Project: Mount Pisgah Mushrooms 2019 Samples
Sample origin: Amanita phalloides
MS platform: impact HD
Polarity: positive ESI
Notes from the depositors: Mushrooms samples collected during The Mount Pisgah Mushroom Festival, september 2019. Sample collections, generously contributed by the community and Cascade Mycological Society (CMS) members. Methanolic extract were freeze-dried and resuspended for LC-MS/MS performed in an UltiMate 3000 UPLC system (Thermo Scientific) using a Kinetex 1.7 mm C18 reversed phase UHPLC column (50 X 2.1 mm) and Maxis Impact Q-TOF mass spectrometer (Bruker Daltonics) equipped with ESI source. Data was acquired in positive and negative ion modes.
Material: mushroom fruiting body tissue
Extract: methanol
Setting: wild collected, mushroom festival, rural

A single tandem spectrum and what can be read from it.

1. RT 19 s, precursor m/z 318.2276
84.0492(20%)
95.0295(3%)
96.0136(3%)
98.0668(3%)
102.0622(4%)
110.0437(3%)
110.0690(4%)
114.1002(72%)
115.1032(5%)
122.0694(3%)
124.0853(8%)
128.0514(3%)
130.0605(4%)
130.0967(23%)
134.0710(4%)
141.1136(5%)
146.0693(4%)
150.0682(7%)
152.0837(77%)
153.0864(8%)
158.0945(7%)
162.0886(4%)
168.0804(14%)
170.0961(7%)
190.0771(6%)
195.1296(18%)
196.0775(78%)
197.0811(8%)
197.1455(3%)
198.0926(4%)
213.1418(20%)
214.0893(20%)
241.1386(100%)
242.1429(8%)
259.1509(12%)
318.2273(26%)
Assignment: By mass alone: 130.0967 C5H12N3O+.
